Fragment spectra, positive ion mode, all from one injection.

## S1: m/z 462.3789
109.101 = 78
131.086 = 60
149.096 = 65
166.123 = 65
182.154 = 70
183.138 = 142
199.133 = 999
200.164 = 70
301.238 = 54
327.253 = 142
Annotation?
Best ion formula, uncertain: C25H52NO6+. RT 694 s.
Peaks: m/z 109.101 C8H13+ | m/z 131.086 C10H11+ | m/z 149.096 C10H13O+ | m/z 166.123 C10H16NO+ | m/z 182.154 C11H20NO+ | m/z 183.138 C11H19O2+ | m/z 199.133 C11H19O3+ | m/z 200.164 C11H22NO2+ | m/z 301.238 C17H33O4+

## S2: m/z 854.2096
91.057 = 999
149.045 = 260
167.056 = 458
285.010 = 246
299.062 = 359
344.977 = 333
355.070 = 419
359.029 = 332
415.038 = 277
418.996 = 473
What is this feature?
Reads as siloxane background ion. RT 692 s.

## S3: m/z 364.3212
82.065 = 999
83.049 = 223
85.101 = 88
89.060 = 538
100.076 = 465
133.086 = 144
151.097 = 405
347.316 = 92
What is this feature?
Composition C23H42NO2+; not identified further. A better scan would help confirm this. RT 687 s.
Peaks: m/z 82.065 C5H8N+ | m/z 83.049 C5H7O+ | m/z 85.101 C6H13+ | m/z 100.076 C5H10NO+

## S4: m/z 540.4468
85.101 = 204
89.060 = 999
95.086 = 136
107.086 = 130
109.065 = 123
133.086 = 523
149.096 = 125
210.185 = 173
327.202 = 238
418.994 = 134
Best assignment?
Tentatively CCCCCCCCCCCCCCOCCOCCOCCOCCOCCOCCOCCO or a related isomer (C28H58O8, [M+NH4]+). A better scan would help confirm this. RT 678 s.
Structure candidates for C28H58O8 [M+NH4]+, most likely first: CCCCCCCCCCCCCCOCCOCCOCCOCCOCCOCCOCCO 15% | CCCCCCCCCCCCOCC(C)OCC(C)OCCOCCOCCOCCOCCO 5% | not listed 80%
Peaks: m/z 85.101 C6H13+ | m/z 95.086 C7H11+ | m/z 107.086 C8H11+ | m/z 109.065 C7H9O+ | m/z 149.096 C10H13O+ | m/z 210.185 C13H24NO+ | m/z 327.202 C14H31O8+

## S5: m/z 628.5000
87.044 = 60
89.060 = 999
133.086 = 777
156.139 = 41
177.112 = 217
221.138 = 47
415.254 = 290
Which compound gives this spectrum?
Tentatively CCCCCCCCCCCCCCOCCOCCOCCOCCOCCOCCOCCOCCOCCO or a related isomer (C32H66O10, [M+NH4]+). Likely class: Organooxygen compounds. RT 678 s.
Structure candidates for C32H66O10 [M+NH4]+, most likely first: CCCCCCCCCCCCCCOCCOCCOCCOCCOCCOCCOCCOCCOCCO 64% | not listed 36%
Peaks: m/z 87.044 C4H7O2+ | m/z 89.060 C4H9O2+ | m/z 133.086 C6H13O3+ | m/z 156.139 C9H18NO+ | m/z 177.112 C8H17O4+ | m/z 221.138 C10H21O5+ | m/z 415.254 C18H39O10+

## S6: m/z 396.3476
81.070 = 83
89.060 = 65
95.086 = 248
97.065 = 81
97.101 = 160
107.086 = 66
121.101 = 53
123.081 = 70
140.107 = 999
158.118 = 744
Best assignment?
Ion C24H46NO3+, likely [M+H]+ of C24H45NO3; structure open. RT 683 s.
Structure candidates for C24H45NO3 [M+H]+, most likely first: 4-[(hexadecanoylamino)methyl]cyclohexane-1-carboxylic acid, CCCCCCCCCCCCCCCC(=O)NCC1CCC(C(=O)O)CC1 21% | not listed 79%
Peaks: m/z 81.070 C6H9+ | m/z 95.086 C7H11+ | m/z 97.065 C6H9O+ | m/z 97.101 C7H13+ | m/z 107.086 C8H11+ | m/z 140.107 C8H14NO+ | m/z 158.118 C8H16NO2+

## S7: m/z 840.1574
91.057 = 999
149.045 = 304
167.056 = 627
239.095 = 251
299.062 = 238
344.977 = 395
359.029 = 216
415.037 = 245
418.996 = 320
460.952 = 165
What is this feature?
Reads as siloxane background ion. RT 682 s.

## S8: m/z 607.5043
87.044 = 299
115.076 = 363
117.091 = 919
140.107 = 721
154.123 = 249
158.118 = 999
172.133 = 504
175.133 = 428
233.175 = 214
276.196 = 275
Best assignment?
Best ion formula, uncertain: C36H67N2O5+. A better scan would help confirm this. RT 691 s.
Peaks: m/z 87.044 C4H7O2+ | m/z 115.076 C6H11O2+ | m/z 117.091 C6H13O2+ | m/z 140.107 C8H14NO+ | m/z 154.123 C9H16NO+ | m/z 158.118 C8H16NO2+ | m/z 172.133 C9H18NO2+ | m/z 175.133 C9H19O3+ | m/z 233.175 C12H25O4+ | m/z 276.196 C17H26NO2+

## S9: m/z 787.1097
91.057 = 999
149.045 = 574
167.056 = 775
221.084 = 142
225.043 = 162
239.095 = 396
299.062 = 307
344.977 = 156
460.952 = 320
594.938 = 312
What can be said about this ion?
Reads as siloxane background ion. RT 680 s.

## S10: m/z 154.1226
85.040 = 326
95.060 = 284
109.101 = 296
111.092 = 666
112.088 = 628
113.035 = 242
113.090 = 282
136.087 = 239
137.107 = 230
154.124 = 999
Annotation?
Neutral losses: CH3NO to 109.101. Low-mass fragments fit 111.092 C6H11N2+, 109.101 C8H13+, 95.060 C5H7N2+. RT 692 s.

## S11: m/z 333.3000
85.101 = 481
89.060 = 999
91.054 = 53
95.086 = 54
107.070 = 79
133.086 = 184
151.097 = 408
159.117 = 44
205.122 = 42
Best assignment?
Tentatively 2-[2-(2-tridecoxyethoxy)ethoxy]ethanol, CCCCCCCCCCCCCOCCOCCOCCO or a related isomer (C19H40O4, [M+H]+). Likely class: Organooxygen compounds. RT 673 s.
Structure candidates for C19H40O4 [M+H]+, most likely first: 2-[2-(2-tridecoxyethoxy)ethoxy]ethanol, CCCCCCCCCCCCCOCCOCCOCCO 59% | 2-[2-[2-(11-methyldodecoxy)ethoxy]ethoxy]ethanol, CC(C)CCCCCCCCCCOCCOCCOCCO 4% | not listed 37%
Peaks: m/z 85.101 C6H13+ | m/z 91.054 C7H7+ | m/z 95.086 C7H11+ | m/z 107.070 C4H11O3+ | m/z 151.097 C6H15O4+

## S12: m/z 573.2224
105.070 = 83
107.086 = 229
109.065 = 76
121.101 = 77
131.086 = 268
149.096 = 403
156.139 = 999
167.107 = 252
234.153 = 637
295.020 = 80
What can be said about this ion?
Low-mass fragments fit 167.107 C10H15O2+, 156.139 C9H18NO+, 149.096 C10H13O+, 131.086 C10H11+, 109.065 C7H9O+, 107.086 C8H11+, 105.070 C8H9+. Tentative formulas, best first: C24H37N4O10S+ (100% of fragment height). RT 674 s.

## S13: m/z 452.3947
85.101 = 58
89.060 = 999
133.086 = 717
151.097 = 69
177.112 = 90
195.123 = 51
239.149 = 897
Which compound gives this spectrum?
Likely CCCCCCCCCCCCCCOCCOCCOCCOCCOCCO or a close isomer (C24H50O6, [M+NH4]+). Likely class: Organooxygen compounds. RT 680 s.
Structure candidates for C24H50O6 [M+NH4]+, most likely first: CCCCCCCCCCCCCCOCCOCCOCCOCCOCCO 75% | not listed 25%
Peaks: m/z 85.101 C6H13+ | m/z 151.097 C6H15O4+ | m/z 195.123 C8H19O5+ | m/z 239.149 C10H23O6+

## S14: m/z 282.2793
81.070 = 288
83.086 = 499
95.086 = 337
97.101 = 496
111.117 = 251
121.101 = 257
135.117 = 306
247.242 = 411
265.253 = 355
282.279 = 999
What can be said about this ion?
A weak lead: FA 18:1 amide, C18H35NO, [M+H]+. RT 676 s.
Peaks: m/z 81.070 C6H9+ | m/z 83.086 C6H11+ | m/z 95.086 C7H11+ | m/z 97.101 C7H13+ | m/z 111.117 C8H15+ | m/z 135.117 C10H15+ | m/z 247.242 C18H31+ (H2O + NH3 lost) | m/z 265.253 C18H33O+ (NH3 lost) | m/z 282.279 precursor

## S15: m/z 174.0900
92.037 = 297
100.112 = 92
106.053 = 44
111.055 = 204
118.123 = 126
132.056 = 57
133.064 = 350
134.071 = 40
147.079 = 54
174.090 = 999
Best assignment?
Neutral losses: HCN to 147.079. Low-mass fragments fit 134.071 C7H8N3+, 132.056 C7H6N3+, 100.112 C6H14N+. RT 677 s.

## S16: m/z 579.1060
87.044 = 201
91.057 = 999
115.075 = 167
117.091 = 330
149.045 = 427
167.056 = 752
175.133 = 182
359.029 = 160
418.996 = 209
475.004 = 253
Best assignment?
Reads as siloxane background ion. A better scan would help confirm this. RT 684 s.

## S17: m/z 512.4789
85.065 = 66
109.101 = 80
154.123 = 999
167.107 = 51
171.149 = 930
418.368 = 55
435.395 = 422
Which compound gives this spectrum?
Tentative formulas, best first: C30H62N3O3+ (89% of fragment height). Top candidate: [M+H]+ of C30H61N3O3. Assuming C30H62N3O3+: fragment formulas: 435.395 C27H51N2O2+, 171.149 C9H19N2O+, 167.107 C10H15O2+, 154.123 C9H16NO+, 109.101 C8H13+, 85.065 C5H9O+. RT 682 s.

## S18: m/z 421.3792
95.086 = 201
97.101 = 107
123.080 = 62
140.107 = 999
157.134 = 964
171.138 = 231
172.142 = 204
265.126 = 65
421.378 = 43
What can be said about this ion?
Best ion formula, uncertain: C26H49N2O2+. RT 675 s.
Peaks: m/z 95.086 C7H11+ | m/z 97.101 C7H13+ | m/z 140.107 C8H14NO+ | m/z 157.134 C8H17N2O+ | m/z 171.138 C10H19O2+ | m/z 421.378 precursor

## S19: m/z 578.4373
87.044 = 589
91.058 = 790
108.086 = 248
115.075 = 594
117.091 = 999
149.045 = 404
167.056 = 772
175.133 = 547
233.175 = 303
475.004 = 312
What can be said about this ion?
Low-mass fragments fit 149.045 C5H9O5+, 117.091 C6H13O2+, 115.075 C6H11O2+, 87.044 C4H7O2+. RT 684 s.

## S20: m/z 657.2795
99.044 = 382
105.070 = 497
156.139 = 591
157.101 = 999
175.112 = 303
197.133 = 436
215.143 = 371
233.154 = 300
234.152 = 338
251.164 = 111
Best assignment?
Low-mass fragments fit 157.101 C12H13+, 156.139 C9H18NO+, 105.070 C8H9+, 99.044 C5H7O2+. RT 671 s.

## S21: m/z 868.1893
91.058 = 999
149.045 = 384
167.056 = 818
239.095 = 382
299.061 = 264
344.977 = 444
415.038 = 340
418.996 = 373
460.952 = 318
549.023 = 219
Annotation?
Reads as siloxane background ion. RT 682 s.

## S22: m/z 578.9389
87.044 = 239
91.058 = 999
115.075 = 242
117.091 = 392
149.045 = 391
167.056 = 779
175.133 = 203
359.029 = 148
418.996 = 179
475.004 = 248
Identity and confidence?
Low-mass fragments fit 117.091 C6H13O2+, 115.075 C6H11O2+, 87.044 C4H7O2+. RT 684 s.

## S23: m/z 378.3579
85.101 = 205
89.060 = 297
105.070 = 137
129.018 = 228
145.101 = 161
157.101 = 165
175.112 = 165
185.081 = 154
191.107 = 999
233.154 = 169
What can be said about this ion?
Best ion formula, uncertain: C21H48NO4+. RT 672 s.

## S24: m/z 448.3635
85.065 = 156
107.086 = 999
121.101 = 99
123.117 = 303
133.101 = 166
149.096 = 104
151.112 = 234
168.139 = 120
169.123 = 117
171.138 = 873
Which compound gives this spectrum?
Ion C24H50NO6+, likely [M+NH4]+ of C24H46O6; structure open. A better scan would help confirm this. RT 672 s.
Peaks: m/z 85.065 C5H9O+ | m/z 107.086 C8H11+ | m/z 123.117 C9H15+ | m/z 133.101 C10H13+ | m/z 149.096 C10H13O+ | m/z 151.112 C10H15O+ | m/z 168.139 C10H18NO+ | m/z 169.123 C10H17O2+ | m/z 171.138 C10H19O2+

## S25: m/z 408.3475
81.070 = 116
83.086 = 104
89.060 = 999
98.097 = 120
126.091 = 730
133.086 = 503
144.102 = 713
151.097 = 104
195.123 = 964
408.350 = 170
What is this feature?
Ion C25H46NO3+, likely [M+H]+ of C25H45NO3; structure open. A better scan would help confirm this. RT 680 s.
Peaks: m/z 81.070 C6H9+ | m/z 83.086 C6H11+ | m/z 98.097 C6H12N+ | m/z 126.091 C7H12NO+ | m/z 144.102 C7H14NO2+ | m/z 408.350 precursor

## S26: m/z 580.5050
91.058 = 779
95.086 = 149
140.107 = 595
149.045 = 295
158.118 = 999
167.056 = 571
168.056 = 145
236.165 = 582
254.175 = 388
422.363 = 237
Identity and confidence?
Low-mass fragments fit 168.056 C10H6N3+, 158.118 C8H16NO2+, 140.107 C8H14NO+, 95.086 C7H11+. RT 683 s.

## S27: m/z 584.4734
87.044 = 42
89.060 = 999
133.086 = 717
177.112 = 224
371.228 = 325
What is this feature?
Tentatively CCCCCCCCCCCCCCOCCOCCOCCOCCOCCOCCOCCOCCO or a related isomer (C30H62O9, [M+NH4]+). Likely class: Organooxygen compounds. RT 679 s.
Structure candidates for C30H62O9 [M+NH4]+, most likely first: CCCCCCCCCCCCCCOCCOCCOCCOCCOCCOCCOCCOCCO 60% | not listed 40%
Peaks: m/z 87.044 C4H7O2+ | m/z 89.060 C4H9O2+ | m/z 133.086 C6H13O3+ | m/z 177.112 C8H17O4+ | m/z 371.228 C16H35O9+

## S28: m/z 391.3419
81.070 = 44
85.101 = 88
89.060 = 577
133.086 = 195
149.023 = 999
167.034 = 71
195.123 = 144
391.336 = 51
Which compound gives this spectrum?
Composition C22H47O5+; not identified further. RT 687 s.

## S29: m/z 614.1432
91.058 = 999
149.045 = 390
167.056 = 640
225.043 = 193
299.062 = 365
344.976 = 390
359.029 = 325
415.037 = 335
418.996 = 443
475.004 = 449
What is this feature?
Reads as siloxane background ion. A better scan would help confirm this. RT 684 s.

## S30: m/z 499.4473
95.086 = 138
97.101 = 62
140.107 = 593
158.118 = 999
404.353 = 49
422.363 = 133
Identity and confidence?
Best ion formula, uncertain: C29H59N2O4+. Likely class: Fatty Acyls. RT 686 s.
Peaks: m/z 95.086 C7H11+ | m/z 97.101 C7H13+ | m/z 140.107 C8H14NO+ | m/z 158.118 C8H16NO2+ | m/z 404.353 C26H46NO2+ (C3H13NO2 lost) | m/z 422.363 C26H48NO3+ (C3H11NO lost)

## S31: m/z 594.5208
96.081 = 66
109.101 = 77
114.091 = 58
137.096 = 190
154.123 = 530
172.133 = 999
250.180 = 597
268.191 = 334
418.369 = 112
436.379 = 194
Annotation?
Low-mass fragments fit 172.133 C9H18NO2+, 154.123 C9H16NO+, 137.096 C9H13O+, 114.091 C6H12NO+, 109.101 C8H13+, 96.081 C6H10N+. Tentative formulas, best first: C35H68N3O4+ (100% of fragment height). RT 689 s.

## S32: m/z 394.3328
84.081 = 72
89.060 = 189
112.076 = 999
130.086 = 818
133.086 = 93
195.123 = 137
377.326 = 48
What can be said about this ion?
Ion C24H44NO3+, likely [M+H]+ of C24H43NO3; structure open. RT 674 s.
Peaks: m/z 84.081 C5H10N+ | m/z 112.076 C6H10NO+ | m/z 130.086 C6H12NO2+

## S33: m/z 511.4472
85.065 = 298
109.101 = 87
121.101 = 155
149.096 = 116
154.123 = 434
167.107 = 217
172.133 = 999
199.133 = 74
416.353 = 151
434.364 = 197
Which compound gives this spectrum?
Best ion formula, uncertain: C30H59N2O4+. A better scan would help confirm this. RT 675 s.
Peaks: m/z 85.065 C5H9O+ | m/z 109.101 C8H13+ | m/z 149.096 C10H13O+ | m/z 154.123 C9H16NO+ | m/z 167.107 C10H15O2+ | m/z 172.133 C9H18NO2+ | m/z 199.133 C11H19O3+ | m/z 416.353 C27H46NO2+ (C3H13NO2 lost) | m/z 434.364 C27H48NO3+ (C3H11NO lost)

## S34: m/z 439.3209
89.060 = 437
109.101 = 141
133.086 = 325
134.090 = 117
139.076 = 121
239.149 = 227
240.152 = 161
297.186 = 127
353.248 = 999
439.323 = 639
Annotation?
Best ion formula, uncertain: C29H43O3+. RT 676 s.
Peaks: m/z 109.101 C8H13+ | m/z 139.076 C8H11O2+ | m/z 297.186 C20H25O2+ | m/z 353.248 C24H33O2+ (C5H10O lost) | m/z 439.323 precursor

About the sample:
Source given for the study: environmental samples
Acquired on: Q Exactive
Study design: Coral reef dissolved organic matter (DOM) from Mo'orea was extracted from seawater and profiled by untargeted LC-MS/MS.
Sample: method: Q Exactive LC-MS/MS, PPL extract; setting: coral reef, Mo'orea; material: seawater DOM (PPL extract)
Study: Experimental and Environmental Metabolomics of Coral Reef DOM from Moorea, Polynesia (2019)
